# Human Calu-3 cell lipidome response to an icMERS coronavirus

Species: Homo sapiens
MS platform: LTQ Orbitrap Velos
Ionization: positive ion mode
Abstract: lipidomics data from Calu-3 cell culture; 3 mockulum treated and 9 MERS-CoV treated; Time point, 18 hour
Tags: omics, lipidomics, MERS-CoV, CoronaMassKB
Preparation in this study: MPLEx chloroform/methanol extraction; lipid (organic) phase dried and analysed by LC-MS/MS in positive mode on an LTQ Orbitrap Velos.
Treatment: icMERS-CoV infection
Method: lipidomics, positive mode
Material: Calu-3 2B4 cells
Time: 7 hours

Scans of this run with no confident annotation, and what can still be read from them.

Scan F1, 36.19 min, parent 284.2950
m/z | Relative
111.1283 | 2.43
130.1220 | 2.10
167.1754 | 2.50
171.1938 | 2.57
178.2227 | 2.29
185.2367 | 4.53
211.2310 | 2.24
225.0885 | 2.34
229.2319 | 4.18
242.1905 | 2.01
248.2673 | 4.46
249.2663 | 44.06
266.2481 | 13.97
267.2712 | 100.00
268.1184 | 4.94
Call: Best ion formula, uncertain: C18H38NO+.

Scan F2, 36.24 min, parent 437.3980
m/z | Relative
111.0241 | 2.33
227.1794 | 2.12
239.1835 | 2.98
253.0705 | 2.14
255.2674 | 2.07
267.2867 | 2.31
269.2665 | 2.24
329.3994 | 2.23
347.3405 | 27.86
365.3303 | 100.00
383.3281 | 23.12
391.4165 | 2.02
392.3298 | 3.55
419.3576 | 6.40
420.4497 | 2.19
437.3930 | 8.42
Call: Best ion formula, uncertain: C28H53O3+. This scan alone may not settle the call. Some main peaks are unassigned, so the spectrum may be mixed.

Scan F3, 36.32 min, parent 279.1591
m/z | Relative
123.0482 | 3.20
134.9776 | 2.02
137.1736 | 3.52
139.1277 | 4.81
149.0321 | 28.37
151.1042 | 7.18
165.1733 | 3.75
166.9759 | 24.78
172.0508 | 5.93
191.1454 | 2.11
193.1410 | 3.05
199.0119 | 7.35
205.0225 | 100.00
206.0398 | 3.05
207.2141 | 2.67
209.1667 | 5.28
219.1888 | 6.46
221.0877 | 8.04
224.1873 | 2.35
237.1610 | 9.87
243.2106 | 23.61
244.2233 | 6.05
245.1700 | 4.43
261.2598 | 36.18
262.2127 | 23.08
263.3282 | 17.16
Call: Composition C16H23O4+; not identified further. This scan alone may not settle the call. Some main peaks are unassigned, so the spectrum may be mixed.

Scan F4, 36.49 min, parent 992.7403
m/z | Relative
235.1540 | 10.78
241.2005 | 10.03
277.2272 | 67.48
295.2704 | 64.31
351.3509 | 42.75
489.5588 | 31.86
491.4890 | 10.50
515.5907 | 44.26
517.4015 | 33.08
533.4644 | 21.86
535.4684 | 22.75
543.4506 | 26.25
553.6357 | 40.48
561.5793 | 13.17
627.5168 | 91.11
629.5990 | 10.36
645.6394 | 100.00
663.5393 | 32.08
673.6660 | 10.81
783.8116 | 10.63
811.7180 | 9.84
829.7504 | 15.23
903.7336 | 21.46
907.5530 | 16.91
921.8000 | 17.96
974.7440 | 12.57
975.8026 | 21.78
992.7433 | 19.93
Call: Best ion formula, uncertain: C57H102NO12+. This scan alone may not settle the call.

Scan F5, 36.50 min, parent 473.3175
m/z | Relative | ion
305.1300 | 12.63 | C17H22O3P+
361.1925 | 100.00 | C21H30O3P+
417.2554 | 27.56 | C25H38O3P+ loss of C4H8
473.3174 | 2.59 | C29H46O3P+ precursor
Call: Likely formula C29H45O3P ([M+H]+, ion C29H46O3P+). Class: Benzene and substituted derivatives.
Candidates for C29H45O3P [M+H]+, with the chance of each: 30% CC(C)(C)c1ccc(OP(C)(=O)Oc2ccc(C(C)(C)C)cc2C(C)(C)C)c(C(C)(C)C)c1 | 11% bis(2,4-ditert-butylphenyl) methyl phosphite, COP(Oc1ccc(C(C)(C)C)cc1C(C)(C)C)Oc1ccc(C(C)(C)C)cc1C(C)(C)C | 4% Cc1cc(C(C)(C)C)c(OP(O)Oc2ccc(C(C)(C)C)cc2C(C)(C)C)c(C(C)(C)C)c1 | 3% Cc1cc(C(C)(C)C)cc(C(C)(C)C)c1OP(O)Oc1ccc(C(C)(C)C)cc1C(C)(C)C | 52% other

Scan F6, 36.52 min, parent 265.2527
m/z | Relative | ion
93.0694 | 2.05 | C7H9+
95.0853 | 9.96 | C7H11+
97.0646 | 2.71 | C6H9O+
97.1009 | 8.95 | C7H13+
107.0858 | 1.78 | C8H11+
109.1011 | 7.70 | C8H13+
111.0803 | 3.99 | C7H11O+
111.1168 | 6.67 | C8H15+
121.1011 | 5.22 | C9H13+
123.1168 | 4.78 | C9H15+
125.0962 | 1.93 | C8H13O+
125.1319 | 1.29 | C9H17+
127.1117 | 1.16 | C8H15O+
135.1171 | 6.60 | C10H15+
137.1325 | 1.95 | C10H17+
139.1115 | 2.21 | C9H15O+
149.1326 | 6.70 | C11H17+
151.1484 | 3.09 | C11H19+
163.1485 | 4.23 | C12H19+
165.1642 | 2.75 | C12H21+
177.1639 | 1.97 | C13H21+ loss of C5H12O
191.1806 | 1.39 | 
207.1254 | 1.48 | 
222.9769 | 20.18 | 
223.9782 | 17.04 | 
224.9777 | 1.83 | 
247.2423 | 19.89 | C18H31+ loss of H2O
265.2524 | 100.00 | C18H33O+ precursor
Call: Composition C18H33O+; not identified further. Class: Fatty Acyls.

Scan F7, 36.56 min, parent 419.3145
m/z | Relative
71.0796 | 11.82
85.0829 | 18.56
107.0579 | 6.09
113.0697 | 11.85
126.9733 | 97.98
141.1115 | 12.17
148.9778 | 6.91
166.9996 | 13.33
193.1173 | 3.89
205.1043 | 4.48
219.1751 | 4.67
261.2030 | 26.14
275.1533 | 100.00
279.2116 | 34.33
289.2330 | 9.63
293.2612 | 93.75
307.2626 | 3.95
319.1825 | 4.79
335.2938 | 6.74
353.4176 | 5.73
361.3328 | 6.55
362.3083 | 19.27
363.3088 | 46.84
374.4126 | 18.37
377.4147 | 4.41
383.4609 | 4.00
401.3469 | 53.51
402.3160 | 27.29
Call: Best ion formula, uncertain: C26H43O4+. This scan alone may not settle the call. Some main peaks are unassigned, so the spectrum may be mixed.

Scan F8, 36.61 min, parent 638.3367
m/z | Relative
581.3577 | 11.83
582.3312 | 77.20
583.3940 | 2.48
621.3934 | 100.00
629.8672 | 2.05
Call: Best ion formula, uncertain: C33H54NO7P2+. This ion alone may not settle the call. Some main peaks are unassigned, so the spectrum may be mixed.

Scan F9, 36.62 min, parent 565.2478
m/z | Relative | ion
121.1012 | 2.11 | 
159.0806 | 9.84 | C11H11O+
175.0154 | 3.38 | 
193.0413 | 7.12 | 
197.1324 | 2.31 | 
205.0416 | 2.37 | 
213.1640 | 7.36 | C16H21+
215.1432 | 33.03 | C15H19O+
223.0521 | 67.33 | C11H12O3P+
231.0784 | 3.69 | 
241.0624 | 8.19 | C11H14O4P+
241.1948 | 2.59 | 
243.1744 | 7.45 | C17H23O+
271.2059 | 41.77 | C19H27O+
279.1144 | 62.50 | C15H20O3P+
281.1295 | 2.22 | 
297.1253 | 7.79 | C15H22O4P+
321.0284 | 2.02 | 
335.1772 | 24.15 | C19H28O3P+
377.0915 | 10.76 | C15H23O7P2+
397.0599 | 12.30 | C17H19O7P2+
453.1230 | 58.89 | C21H27O7P2+
509.1855 | 100.00 | C25H35O7P2+ loss of C4H8
565.2484 | 35.79 | C29H43O7P2+ precursor
Call: Best ion formula, uncertain: C29H43O7P2+.

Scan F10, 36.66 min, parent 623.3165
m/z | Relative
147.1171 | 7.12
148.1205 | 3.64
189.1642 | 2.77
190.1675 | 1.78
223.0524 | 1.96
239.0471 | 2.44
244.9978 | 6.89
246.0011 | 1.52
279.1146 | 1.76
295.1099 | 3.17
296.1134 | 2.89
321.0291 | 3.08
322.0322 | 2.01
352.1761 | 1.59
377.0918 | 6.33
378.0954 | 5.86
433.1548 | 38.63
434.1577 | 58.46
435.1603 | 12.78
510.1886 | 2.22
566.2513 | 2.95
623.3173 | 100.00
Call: Best ion formula, uncertain: C33H51O7P2+. The selected precursor is its M+2 isotope peak.

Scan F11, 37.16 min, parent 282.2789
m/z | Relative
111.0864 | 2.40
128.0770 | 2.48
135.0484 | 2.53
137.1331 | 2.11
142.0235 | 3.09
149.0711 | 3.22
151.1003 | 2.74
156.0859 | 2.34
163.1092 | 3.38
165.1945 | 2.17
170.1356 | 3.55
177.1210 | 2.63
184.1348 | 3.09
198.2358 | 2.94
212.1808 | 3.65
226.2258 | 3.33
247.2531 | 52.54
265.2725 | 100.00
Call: Composition C18H36NO+; not identified further. This scan alone may not settle the call. Some main peaks are unassigned, so the spectrum may be mixed.

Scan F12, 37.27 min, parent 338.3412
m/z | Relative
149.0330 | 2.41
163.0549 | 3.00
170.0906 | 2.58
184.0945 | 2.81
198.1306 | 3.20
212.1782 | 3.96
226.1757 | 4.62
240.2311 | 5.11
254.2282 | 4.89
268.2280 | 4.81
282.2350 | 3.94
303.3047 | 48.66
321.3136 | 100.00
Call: Composition C22H44NO+; not identified further.

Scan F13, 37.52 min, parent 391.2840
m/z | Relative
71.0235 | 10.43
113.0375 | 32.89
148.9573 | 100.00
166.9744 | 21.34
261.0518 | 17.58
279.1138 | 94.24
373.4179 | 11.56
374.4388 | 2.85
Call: Best ion formula, uncertain: C24H39O4+. This scan alone may not settle the call. Some main peaks are unassigned, so the spectrum may be mixed.

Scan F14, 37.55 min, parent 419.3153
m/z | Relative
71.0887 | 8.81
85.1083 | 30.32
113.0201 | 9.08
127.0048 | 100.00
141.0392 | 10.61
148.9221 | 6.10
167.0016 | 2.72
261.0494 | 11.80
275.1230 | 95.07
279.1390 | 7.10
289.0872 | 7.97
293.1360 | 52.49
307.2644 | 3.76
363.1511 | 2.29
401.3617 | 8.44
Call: Composition C26H43O4+; not identified further. This scan alone may not settle the call. Some main peaks are unassigned, so the spectrum may be mixed.

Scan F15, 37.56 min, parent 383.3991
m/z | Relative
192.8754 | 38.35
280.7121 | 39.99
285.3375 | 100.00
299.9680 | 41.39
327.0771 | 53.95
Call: Best ion formula, uncertain: C24H51N2O+. This scan alone may not settle the call.

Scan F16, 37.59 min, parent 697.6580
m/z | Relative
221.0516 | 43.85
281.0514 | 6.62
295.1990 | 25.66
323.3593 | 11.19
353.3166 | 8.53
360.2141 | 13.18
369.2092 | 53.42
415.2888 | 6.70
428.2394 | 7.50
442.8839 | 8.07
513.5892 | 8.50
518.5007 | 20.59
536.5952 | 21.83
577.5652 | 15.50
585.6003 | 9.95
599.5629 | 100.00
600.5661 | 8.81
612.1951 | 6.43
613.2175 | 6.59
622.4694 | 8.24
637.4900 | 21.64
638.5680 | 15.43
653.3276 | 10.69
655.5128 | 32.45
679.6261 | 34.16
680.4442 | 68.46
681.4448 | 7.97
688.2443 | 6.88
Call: Best ion formula, uncertain: C44H86N2NaO2+. This ion alone may not settle the call.

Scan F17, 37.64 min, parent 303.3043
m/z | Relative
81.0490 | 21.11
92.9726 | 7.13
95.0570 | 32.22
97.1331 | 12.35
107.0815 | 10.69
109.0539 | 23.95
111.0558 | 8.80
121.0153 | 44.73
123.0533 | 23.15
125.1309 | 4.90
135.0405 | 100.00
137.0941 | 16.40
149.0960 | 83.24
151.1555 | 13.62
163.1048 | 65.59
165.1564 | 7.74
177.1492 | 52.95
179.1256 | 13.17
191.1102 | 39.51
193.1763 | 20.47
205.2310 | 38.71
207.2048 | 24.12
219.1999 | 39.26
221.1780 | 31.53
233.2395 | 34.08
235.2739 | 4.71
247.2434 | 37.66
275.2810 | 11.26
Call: Composition C22H39+; not identified further. This scan alone may not settle the call. Some main peaks are unassigned, so the spectrum may be mixed.

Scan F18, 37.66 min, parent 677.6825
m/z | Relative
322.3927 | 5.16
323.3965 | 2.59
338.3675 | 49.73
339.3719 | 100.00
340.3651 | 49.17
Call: Best ion formula, uncertain: C44H87N2O2+. The selected precursor is its M+2 isotope peak.

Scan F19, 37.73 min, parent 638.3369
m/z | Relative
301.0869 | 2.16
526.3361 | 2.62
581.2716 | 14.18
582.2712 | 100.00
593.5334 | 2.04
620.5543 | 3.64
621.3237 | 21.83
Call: Best ion formula, uncertain: C33H54NO7P2+. This ion alone may not settle the call.
